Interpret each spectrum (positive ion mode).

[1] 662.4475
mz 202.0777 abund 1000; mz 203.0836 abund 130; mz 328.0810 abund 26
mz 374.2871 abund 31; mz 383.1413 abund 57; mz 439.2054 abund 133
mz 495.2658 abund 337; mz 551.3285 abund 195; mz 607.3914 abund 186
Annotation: Tentative composition C34H64NO11+. This spectrum alone may not be enough to confirm it. Confidence 0.66. RT 10.6 min.
Possible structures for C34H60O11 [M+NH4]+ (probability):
CCCCCCCCCc1ccc(OCCOCCOCCOCCOCCOCCOCCOCCOCCOC=O)cc1 (in silico): 11%
other: 89%

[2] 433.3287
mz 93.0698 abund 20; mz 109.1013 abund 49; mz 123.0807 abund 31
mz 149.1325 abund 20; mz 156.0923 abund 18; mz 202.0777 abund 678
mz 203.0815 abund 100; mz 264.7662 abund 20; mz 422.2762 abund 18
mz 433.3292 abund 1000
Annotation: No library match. Formula candidates: C25H46NaO4+, score 0.15. By mass alone: 109.1013 C8H13+. RT 11.0 min.

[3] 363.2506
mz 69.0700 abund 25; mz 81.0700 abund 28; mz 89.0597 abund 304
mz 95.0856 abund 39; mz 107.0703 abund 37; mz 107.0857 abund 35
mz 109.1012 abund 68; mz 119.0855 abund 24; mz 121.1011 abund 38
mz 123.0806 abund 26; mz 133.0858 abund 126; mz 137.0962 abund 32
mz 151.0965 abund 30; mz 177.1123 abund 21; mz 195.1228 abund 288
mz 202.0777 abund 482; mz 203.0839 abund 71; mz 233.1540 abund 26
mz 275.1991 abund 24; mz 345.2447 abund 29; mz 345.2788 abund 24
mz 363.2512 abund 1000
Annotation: Tentative composition C20H36NaO4+. RT 10.6 min.

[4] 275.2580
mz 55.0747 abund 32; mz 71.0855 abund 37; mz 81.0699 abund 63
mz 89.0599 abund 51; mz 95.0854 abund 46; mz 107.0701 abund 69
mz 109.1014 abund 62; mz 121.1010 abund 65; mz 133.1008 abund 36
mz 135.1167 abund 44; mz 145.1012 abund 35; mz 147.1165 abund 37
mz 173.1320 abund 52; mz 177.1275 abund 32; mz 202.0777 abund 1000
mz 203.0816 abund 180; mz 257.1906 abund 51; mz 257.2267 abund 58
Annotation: Tentative composition C16H35O3+. This spectrum alone may not be enough to confirm it. RT 10.8 min.

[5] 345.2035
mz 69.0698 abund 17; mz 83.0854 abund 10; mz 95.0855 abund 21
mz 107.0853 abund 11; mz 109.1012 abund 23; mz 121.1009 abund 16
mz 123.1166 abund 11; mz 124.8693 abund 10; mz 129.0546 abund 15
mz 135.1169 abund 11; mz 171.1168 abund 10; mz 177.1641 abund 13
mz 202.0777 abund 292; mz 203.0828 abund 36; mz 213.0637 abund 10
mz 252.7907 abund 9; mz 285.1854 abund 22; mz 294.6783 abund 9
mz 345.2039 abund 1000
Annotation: The ion is C19H30NaO4+. Another ion of the same compound would help confirm this. RT 10.5 min.

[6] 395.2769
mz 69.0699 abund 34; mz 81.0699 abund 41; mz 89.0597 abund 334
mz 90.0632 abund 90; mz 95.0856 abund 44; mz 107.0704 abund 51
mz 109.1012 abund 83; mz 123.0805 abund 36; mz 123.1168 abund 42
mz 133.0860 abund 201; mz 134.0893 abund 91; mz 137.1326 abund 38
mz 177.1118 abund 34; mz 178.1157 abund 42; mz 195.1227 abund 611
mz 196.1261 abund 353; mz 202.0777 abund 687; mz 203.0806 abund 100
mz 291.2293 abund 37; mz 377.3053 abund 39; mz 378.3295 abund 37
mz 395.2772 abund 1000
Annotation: The ion is C21H40NaO5+. RT 10.9 min.

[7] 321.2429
mz 67.0542 abund 59 = C5H7+; mz 69.0700 abund 57 = C5H9+; mz 81.0698 abund 100 = C6H9+
mz 83.0854 abund 37 = C6H11+; mz 95.0855 abund 119 = C7H11+; mz 107.0856 abund 55 = C8H11+
mz 109.1011 abund 95 = C8H13+; mz 121.1011 abund 79 = C9H13+; mz 123.1169 abund 49 = C9H15+
mz 133.1012 abund 48 = C10H13+; mz 135.1168 abund 39 = C10H15+; mz 137.0961 abund 35 = C9H13O+
mz 149.1325 abund 66 = C11H17+; mz 163.1478 abund 31 = C12H19+; mz 177.1273 abund 35 = C12H17O+
mz 202.0777 abund 412; mz 203.0806 abund 62; mz 261.2213 abund 33 = C18H29O+ (loss of C2H4O2)
mz 275.2364 abund 48 = C19H31O+ (loss of CH2O2); mz 289.2162 abund 90 = C19H29O2+ (loss of CH4O); mz 303.2320 abund 137 = C20H31O2+ (loss of H2O)
mz 321.2414 abund 1000 = C20H33O3+ precursor
Annotation: The ion is C20H33O3+. Confidence 1.00. RT 10.8 min.

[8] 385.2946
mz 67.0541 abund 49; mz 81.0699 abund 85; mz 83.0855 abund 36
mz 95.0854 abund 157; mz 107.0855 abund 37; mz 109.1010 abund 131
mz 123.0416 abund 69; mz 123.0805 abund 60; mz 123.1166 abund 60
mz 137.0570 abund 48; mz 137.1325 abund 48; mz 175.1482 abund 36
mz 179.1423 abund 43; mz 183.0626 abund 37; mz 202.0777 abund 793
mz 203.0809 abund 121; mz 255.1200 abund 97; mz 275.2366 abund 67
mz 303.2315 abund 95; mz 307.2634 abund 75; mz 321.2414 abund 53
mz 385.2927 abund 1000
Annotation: Tentative composition C22H41O5+. RT 10.8 min.

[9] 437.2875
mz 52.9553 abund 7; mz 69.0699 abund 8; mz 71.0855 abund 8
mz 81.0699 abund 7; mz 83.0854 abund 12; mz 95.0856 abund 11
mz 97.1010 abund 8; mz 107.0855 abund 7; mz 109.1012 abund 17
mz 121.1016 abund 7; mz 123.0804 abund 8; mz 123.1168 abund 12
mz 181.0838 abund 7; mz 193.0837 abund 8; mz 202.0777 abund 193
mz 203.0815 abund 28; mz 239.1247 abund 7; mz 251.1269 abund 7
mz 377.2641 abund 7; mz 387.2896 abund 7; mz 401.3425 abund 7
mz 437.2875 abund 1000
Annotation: The ion is C23H42NaO6+. Another ion of the same compound would help confirm this. RT 11.1 min.

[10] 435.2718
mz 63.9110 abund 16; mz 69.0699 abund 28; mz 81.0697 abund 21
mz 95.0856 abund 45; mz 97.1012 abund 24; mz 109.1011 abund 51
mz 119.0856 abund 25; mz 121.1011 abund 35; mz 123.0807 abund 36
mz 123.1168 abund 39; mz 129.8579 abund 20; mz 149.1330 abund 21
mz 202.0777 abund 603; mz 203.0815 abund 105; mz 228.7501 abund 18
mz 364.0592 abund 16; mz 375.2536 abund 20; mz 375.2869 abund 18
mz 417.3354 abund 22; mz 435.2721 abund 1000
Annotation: Tentative composition C23H40NaO6+. This spectrum alone may not be enough to confirm it. RT 10.6 min.

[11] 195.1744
mz 69.0699 abund 133 = C5H9+; mz 81.0699 abund 136 = C6H9+; mz 83.0855 abund 138 = C6H11+
mz 89.0596 abund 603; mz 93.0699 abund 145 = C7H9+; mz 95.0855 abund 243 = C7H11+
mz 97.1012 abund 154 = C7H13+ (loss of C6H10O); mz 107.0853 abund 226 = C8H11+ (loss of C5H12O); mz 109.1013 abund 129 = C8H13+ (loss of C5H10O)
mz 111.0803 abund 188 = C7H11O+ (loss of C6H12); mz 121.1012 abund 394 = C9H13+ (loss of C4H10O); mz 133.0860 abund 203
mz 135.0805 abund 170; mz 135.1168 abund 302 = C10H15+ (loss of C3H8O); mz 137.0962 abund 378 = C9H13O+ (loss of C4H10)
mz 149.0964 abund 121; mz 149.1325 abund 179 = C11H17+ (loss of C2H6O); mz 153.0911 abund 195
mz 159.1168 abund 118; mz 177.1273 abund 250; mz 177.1638 abund 438 = C13H21+ (loss of H2O)
mz 195.1745 abund 1000 = C13H23O+ precursor
Annotation: The ion is C13H23O+. Confidence 1.00. RT 10.7 min.

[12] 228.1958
mz 55.0542 abund 116 = C4H7+; mz 60.0444 abund 100 = C2H6NO+; mz 67.0543 abund 163 = C5H7+
mz 69.0700 abund 220 = C5H9+; mz 81.0698 abund 294 = C6H9+; mz 83.0856 abund 413 = C6H11+
mz 95.0855 abund 802 = C7H11+; mz 97.0647 abund 90 = C6H9O+; mz 97.1011 abund 229 = C7H13+
mz 109.1012 abund 592 = C8H13+; mz 111.0803 abund 115 = C7H11O+; mz 119.0855 abund 85 = C9H11+
mz 133.1013 abund 150 = C10H13+ (loss of C3H13NO2); mz 137.0962 abund 95; mz 147.1167 abund 98 = C11H15+ (loss of C2H11NO2)
mz 151.1481 abund 118 = C11H19+ (loss of C2H7NO2); mz 175.1482 abund 758 = C13H19+ (loss of 2 H2O + NH3); mz 193.1588 abund 477 = C13H21O+ (loss of H2O + NH3)
mz 202.0777 abund 1000; mz 203.0809 abund 158; mz 211.1689 abund 225 = C13H23O2+ (loss of NH3)
mz 228.1954 abund 400 = C13H26NO2+ precursor
Annotation: The ion is C13H26NO2+. Confidence 1.00. RT 10.8 min.

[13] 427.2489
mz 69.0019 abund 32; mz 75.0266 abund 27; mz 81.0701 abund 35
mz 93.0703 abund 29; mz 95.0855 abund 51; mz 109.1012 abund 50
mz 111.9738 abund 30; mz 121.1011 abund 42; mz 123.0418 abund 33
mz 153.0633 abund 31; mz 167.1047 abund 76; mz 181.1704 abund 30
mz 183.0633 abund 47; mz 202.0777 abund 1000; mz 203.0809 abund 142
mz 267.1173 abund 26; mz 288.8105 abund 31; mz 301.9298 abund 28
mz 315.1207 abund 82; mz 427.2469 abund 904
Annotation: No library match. No confident formula. By mass alone: 109.1012 C8H13+, 95.0855 C7H11+. RT 11.1 min.

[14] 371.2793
mz 67.0543 abund 75 = C5H7+; mz 69.0701 abund 66 = C5H9+; mz 81.0699 abund 178 = C6H9+
mz 83.0855 abund 70 = C6H11+; mz 95.0855 abund 350 = C7H11+; mz 109.1011 abund 288 = C8H13+
mz 121.1013 abund 112 = C9H13+; mz 123.1168 abund 130 = C9H15+; mz 135.1169 abund 61 = C10H15+
mz 137.1326 abund 61 = C10H17+; mz 147.1169 abund 73 = C11H15+; mz 149.1326 abund 103 = C11H17+
mz 161.1328 abund 84 = C12H17+; mz 179.1433 abund 61 = C12H19O+; mz 202.0777 abund 1000
mz 203.0809 abund 158; mz 243.2109 abund 98 = C18H27+; mz 261.2213 abund 207 = C18H29O+
mz 279.2325 abund 67 = C18H31O2+ (loss of C3H8O3); mz 289.2164 abund 202 = C19H29O2+ (loss of C2H10O3); mz 293.2477 abund 324 = C19H33O2+ (loss of C2H6O3)
mz 307.2268 abund 154 = C19H31O3+ (loss of C2H8O2)
Annotation: Likely formula C21H38O5 ([M+H]+, ion C21H39O5+). Confidence 0.86. RT 10.6 min.

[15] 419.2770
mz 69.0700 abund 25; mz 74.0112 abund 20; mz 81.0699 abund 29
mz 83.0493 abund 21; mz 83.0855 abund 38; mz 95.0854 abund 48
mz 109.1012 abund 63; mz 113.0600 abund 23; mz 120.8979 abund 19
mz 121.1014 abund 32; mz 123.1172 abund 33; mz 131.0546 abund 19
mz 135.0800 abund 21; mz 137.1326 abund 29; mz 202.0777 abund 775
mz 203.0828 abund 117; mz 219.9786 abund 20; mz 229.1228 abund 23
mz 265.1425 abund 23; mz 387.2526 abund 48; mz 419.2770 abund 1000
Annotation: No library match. Formula candidates: C23H40NaO5+, score 0.10. By mass alone: 109.1012 C8H13+, 95.0854 C7H11+. RT 10.5 min.

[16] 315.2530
mz 69.0699 abund 63 = C5H9+; mz 81.0698 abund 144 = C6H9+; mz 83.0856 abund 101 = C6H11+
mz 95.0855 abund 168 = C7H11+; mz 97.1012 abund 105 = C7H13+; mz 109.1012 abund 140 = C8H13+
mz 121.1010 abund 140 = C9H13+; mz 123.0807 abund 52 = C8H11O+; mz 123.1170 abund 119 = C9H15+
mz 125.0959 abund 50 = C8H13O+; mz 135.1169 abund 115 = C10H15+; mz 137.1325 abund 56 = C10H17+
mz 149.1325 abund 136 = C11H17+; mz 163.1482 abund 67 = C12H19+; mz 202.0777 abund 1000
mz 203.0809 abund 191; mz 219.2102 abund 188 = C16H27+ (loss of C2H8O4); mz 237.2210 abund 155 = C16H29O+ (loss of C2H6O3)
mz 265.2161 abund 159 = C17H29O2+ (loss of CH6O2); mz 269.2482 abund 80 = C17H33O2+ (loss of CH2O2); mz 301.2380 abund 64 = C17H33O4+ (loss of CH2)
mz 315.2534 abund 665 = C18H35O4+ precursor
Annotation: Tentative composition C18H35O4+. Confidence 0.56. RT 10.7 min.

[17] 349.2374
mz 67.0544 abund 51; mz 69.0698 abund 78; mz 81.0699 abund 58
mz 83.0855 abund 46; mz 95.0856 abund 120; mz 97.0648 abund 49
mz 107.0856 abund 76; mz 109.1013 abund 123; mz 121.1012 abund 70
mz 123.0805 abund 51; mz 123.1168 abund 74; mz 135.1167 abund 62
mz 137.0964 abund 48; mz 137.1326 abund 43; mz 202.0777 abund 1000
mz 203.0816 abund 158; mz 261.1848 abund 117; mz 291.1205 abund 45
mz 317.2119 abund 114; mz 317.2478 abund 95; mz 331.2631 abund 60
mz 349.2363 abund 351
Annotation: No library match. No confident formula. Mass differences fit CH4O to 317.2119. By mass alone: 135.1167 C10H15+, 123.1168 C9H15+, 123.0805 C8H11O+, 121.1012 C9H13+, 109.1013 C8H13+, 107.0856 C8H11+, 95.0856 C7H11+, 81.0699 C6H9+, 69.0698 C5H9+, 67.0544 C5H7+. RT 11.1 min.

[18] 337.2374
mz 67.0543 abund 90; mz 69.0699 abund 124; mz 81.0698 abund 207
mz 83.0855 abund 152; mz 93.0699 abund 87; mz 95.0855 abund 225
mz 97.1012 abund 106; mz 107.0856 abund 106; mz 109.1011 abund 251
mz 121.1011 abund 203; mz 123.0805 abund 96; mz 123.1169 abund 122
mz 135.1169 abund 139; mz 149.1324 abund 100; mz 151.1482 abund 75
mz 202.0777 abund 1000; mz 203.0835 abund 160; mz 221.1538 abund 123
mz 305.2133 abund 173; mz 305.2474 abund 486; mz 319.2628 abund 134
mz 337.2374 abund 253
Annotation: Likely formula C20H32O4 ([M+H]+, ion C20H33O4+). RT 10.7 min.

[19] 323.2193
mz 57.0699 abund 77 = C4H9+; mz 67.0542 abund 73 = C5H7+; mz 69.0698 abund 186 = C5H9+
mz 81.0699 abund 125 = C6H9+; mz 83.0856 abund 136 = C6H11+; mz 95.0854 abund 167 = C7H11+
mz 97.1011 abund 161 = C7H13+; mz 107.0855 abund 105 = C8H11+; mz 109.1012 abund 182 = C8H13+
mz 111.1168 abund 73 = C8H15+; mz 121.1011 abund 104 = C9H13+; mz 123.1168 abund 117 = C9H15+
mz 135.1168 abund 79 = C10H15+; mz 149.1326 abund 80 = C11H17+; mz 202.0777 abund 721
mz 203.0812 abund 105; mz 235.1307 abund 75 = C12H20NaO3+ (loss of C5H12O); mz 263.2367 abund 102
mz 265.1050 abund 102; mz 291.2320 abund 393; mz 305.2477 abund 91
mz 323.2197 abund 1000 = C17H32NaO4+ precursor
Annotation: The ion is C17H32NaO4+. Another ion of the same compound would help confirm this. Confidence 0.98. RT 10.9 min.

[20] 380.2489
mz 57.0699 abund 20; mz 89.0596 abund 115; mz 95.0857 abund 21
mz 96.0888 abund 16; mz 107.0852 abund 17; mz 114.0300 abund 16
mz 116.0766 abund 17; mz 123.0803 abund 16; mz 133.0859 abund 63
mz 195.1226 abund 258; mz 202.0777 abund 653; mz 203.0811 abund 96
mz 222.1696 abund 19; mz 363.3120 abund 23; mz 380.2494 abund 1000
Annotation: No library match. No confident formula. By mass alone: 133.0859 C6H13O3+, 89.0596 C4H9O2+. Possible markers: 89.0596 (polyethylene glycol unit). RT 10.7 min.

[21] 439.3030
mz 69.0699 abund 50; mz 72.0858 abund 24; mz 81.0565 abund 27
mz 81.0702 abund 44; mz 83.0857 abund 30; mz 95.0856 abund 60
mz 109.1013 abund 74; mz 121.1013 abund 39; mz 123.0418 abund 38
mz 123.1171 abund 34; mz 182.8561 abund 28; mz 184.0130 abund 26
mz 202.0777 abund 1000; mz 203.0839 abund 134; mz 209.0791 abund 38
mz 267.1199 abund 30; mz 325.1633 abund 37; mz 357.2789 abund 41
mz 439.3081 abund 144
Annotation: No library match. Formula candidates: C23H44NaO6+, score 0.14. By mass alone: 109.1013 C8H13+, 95.0856 C7H11+, 69.0699 C5H9+. RT 10.8 min.

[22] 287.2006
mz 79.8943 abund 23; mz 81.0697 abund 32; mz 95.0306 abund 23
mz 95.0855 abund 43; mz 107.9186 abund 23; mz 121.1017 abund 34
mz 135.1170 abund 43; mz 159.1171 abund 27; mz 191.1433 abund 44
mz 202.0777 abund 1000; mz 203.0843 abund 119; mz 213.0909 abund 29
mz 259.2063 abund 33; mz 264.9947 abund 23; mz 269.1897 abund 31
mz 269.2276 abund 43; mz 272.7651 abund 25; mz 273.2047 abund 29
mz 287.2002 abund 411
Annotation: The ion is C19H27O2+. May be an in-source fragment. Some main peaks are unassigned, so the spectrum may be mixed. RT 10.8 min.

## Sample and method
Listed for the study as a whole: Synechococcus, environmental samples
Acquired on: Orbitrap Exploris 480
Material: marine DOM extract only
Method: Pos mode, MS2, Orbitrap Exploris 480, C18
Data set: DOM Interlab Ring Trial LCMS - Lab 26
MassIVE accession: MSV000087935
